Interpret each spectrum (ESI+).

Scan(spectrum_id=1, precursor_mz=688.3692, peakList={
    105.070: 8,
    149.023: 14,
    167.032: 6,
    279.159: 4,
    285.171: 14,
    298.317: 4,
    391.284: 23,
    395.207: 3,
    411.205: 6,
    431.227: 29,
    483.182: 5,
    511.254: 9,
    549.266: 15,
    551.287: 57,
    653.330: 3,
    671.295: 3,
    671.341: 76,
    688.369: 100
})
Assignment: Mass differences fit NH3 to 671.341. By mass alone: 105.070 C8H9+. Observed at 220 s.

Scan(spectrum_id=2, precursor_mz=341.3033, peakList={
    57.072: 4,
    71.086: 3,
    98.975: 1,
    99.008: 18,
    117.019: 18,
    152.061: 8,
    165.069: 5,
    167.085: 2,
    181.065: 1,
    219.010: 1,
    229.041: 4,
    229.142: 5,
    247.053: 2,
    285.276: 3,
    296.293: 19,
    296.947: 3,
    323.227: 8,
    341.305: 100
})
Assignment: By mass alone: 99.008 C4H3O3+, 71.086 C5H11+. Observed at 222 s.

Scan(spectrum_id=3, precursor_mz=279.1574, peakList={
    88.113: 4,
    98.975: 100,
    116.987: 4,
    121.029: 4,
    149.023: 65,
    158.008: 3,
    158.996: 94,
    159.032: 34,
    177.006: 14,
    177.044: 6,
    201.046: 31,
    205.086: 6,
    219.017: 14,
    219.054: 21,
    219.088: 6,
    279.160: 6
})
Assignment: Likely calcium adduct ion: CaC10H27N2O4+. Confidence 0.73. Observed at 233 s.

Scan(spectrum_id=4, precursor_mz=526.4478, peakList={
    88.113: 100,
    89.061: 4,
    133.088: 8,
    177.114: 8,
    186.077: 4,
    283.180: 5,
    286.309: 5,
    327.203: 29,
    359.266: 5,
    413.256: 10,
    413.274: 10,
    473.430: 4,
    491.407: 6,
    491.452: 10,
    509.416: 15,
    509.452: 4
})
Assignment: By mass alone: 88.113 C5H14N+. Formula candidates: C31H60NO5+, score 0.41. Observed at 240 s.

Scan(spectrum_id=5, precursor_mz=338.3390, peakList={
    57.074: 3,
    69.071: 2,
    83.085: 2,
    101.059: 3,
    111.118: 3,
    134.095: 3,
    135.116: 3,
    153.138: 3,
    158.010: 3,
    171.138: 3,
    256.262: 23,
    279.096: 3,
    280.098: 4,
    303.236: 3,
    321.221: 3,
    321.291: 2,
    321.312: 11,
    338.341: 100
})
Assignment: Mass differences fit NH3 to 321.312. By mass alone: 83.085 C6H11+. Observed at 248 s.

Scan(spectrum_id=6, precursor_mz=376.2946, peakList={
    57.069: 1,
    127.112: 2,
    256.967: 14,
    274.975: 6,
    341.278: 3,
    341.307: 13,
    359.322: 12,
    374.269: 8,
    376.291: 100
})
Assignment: By mass alone: 127.112 C8H15O+, 57.069 C4H9+. Observed at 271 s.

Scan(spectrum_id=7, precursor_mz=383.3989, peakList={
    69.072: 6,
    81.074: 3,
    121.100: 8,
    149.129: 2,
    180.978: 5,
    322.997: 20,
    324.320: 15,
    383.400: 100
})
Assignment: Tentative composition C24H51N2O+. Observed at 271 s.

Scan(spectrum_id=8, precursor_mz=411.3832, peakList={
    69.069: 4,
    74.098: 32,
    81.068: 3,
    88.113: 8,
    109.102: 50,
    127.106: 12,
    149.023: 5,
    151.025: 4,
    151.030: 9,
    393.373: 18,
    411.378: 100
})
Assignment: Mass differences fit H2O to 393.373. By mass alone: 88.113 C5H14N+, 69.069 C5H9+. Observed at 271 s.

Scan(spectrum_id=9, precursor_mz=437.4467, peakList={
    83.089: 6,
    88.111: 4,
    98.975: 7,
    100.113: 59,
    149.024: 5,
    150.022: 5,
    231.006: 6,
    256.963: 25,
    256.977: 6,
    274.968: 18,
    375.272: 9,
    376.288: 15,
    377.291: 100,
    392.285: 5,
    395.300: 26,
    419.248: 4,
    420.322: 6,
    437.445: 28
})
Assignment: Ion C28H57N2O+, likely [M+H]+ of C28H56N2O; structure open. Observed at 272 s.

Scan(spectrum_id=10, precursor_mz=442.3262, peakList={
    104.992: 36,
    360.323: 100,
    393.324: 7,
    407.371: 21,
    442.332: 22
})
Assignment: Formula candidates: C23H44N3O5+, score 0.10. Observed at 272 s.

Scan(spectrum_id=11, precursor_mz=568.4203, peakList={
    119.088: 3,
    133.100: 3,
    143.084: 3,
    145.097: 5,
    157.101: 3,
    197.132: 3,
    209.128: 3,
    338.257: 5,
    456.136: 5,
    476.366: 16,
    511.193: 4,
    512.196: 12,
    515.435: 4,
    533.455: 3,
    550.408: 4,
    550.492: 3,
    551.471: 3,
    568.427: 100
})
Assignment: Mass differences fit H2O to 550.408. By mass alone: 157.101 C12H13+. Observed at 281 s.

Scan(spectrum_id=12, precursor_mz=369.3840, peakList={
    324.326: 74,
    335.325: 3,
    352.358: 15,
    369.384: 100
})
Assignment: Tentative composition C23H49N2O+. This spectrum alone may not be enough to confirm it. Confidence 0.67. Observed at 302 s.
Structure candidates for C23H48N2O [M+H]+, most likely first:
Stearamidopropyl dimethylamine, CCCCCCCCCCCCCCCCCC(=O)NCCCN(C)C (0.49)
none of these (0.51)
Peak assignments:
324.326: C21H42NO+ loss of C2H7N
352.358: C23H46NO+ loss of NH3
369.384: C23H49N2O+ precursor

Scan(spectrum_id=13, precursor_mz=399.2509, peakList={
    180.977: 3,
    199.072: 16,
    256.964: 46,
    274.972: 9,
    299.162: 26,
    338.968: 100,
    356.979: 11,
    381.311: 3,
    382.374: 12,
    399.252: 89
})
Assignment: Tentative composition C18H40O7P+. Observed at 308 s.

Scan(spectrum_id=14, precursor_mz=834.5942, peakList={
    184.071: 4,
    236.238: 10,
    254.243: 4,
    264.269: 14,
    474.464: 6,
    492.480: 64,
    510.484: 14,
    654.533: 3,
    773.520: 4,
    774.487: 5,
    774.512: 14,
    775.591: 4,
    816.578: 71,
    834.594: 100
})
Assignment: Tentatively the lipid Hex2Cer 32:1;O2 (C44H83NO13, [M+H]+). Confidence 0.57. Observed at 311 s.
Peak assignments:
236.238: C16H30N+
264.269: C18H34N+
474.464: C32H60NO+
492.480: C32H62NO2+
510.484: C32H64NO3+
774.512: C41H74O13+•
775.591: C43H83O11+ loss of CHNO2
816.578: C44H82NO12+ loss of H2O
834.594: C44H84NO13+ precursor

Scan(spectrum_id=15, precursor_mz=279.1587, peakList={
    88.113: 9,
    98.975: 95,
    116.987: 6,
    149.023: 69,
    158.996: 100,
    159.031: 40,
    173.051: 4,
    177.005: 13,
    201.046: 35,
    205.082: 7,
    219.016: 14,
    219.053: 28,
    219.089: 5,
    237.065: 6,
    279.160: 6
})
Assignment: Likely calcium adduct ion: CaC10H27N2O4+. Confidence 0.73. Observed at 312 s.

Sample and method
Sample origin: Homo sapiens
Clinical group: control
Material: plasma
Title: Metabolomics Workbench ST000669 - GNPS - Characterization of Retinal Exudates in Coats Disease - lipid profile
